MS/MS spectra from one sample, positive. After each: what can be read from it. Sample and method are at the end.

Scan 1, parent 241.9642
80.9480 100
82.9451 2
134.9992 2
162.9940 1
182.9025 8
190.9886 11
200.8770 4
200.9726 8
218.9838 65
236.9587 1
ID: Reads as inorganic or metal-containing ion. RT = 0.6 min

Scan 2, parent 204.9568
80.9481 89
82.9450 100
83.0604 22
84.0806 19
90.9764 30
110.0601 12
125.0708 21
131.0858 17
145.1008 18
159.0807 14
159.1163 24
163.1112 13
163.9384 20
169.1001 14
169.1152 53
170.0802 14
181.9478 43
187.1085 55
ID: Reads as inorganic or metal-containing ion. A better scan would help confirm this. RT = 0.6 min

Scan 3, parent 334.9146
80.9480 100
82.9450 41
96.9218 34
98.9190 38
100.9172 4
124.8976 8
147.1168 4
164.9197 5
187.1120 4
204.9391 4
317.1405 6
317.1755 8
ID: Reads as inorganic or metal-containing ion. RT = 0.6 min

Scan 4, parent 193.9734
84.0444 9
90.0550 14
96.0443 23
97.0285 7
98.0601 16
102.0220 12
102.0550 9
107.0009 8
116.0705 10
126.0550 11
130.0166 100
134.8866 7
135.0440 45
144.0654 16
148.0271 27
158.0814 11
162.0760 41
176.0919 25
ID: Reads as inorganic or metal-containing ion. A better scan would help confirm this. RT = 0.6 min

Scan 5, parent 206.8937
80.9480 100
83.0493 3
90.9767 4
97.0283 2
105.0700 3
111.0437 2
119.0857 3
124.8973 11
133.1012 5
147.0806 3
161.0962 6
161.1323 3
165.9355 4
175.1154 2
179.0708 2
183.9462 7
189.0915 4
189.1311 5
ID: Likely salt cluster ion: CHO2Cl2Na4+. RT = 0.6 min

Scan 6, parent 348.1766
86.0600 5 C4H8NO+
110.0600 7 C6H8NO+
134.0599 8 C8H8NO+
135.0439 6 C8H7O2+
138.0550 5 C7H8NO2+
152.0704 6 C8H10NO2+ (loss of C6H16N2O5)
193.0976 6
194.0811 13
212.0920 5 C10H14NO4+ (loss of C4H12N2O3)
235.1077 10 C12H15N2O3+ (loss of C2H11NO4)
253.1181 5 C12H17N2O4+ (loss of C2H9NO3)
271.1289 5 C12H19N2O5+ (loss of C2H7NO2)
289.1394 16 C12H21N2O6+ (loss of C2H5NO)
290.1231 8 C12H20NO7+ (loss of C2H6N2)
313.1403 7 C14H21N2O6+ (loss of H2O + NH3)
330.1676 10
331.1501 26 C14H23N2O7+ (loss of NH3)
348.1775 100 C14H26N3O7+ (precursor)
ID: Best ion formula, uncertain: C14H26N3O7+. RT = 0.7 min

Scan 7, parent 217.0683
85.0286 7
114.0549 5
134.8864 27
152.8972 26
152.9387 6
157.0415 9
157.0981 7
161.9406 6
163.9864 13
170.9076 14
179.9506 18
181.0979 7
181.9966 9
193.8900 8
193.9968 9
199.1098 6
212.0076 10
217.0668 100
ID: Best ion formula, uncertain: C7H14NaO6+. A better scan would help confirm this. RT = 0.7 min

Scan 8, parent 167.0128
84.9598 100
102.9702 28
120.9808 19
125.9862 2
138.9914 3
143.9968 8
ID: Reads as inorganic or metal-containing ion. RT = 0.7 min

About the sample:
Source given for the study: environmental samples
MS platform: Q Exactive
Study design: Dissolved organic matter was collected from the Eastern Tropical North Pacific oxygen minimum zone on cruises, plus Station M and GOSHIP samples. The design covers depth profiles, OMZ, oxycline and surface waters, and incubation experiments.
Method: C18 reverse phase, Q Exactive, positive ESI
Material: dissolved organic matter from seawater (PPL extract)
Extract: solid phase extraction (PPL), methanol
Project: Lab ETNP 2017 and 2018
Tags: DOM, marine metabolomes
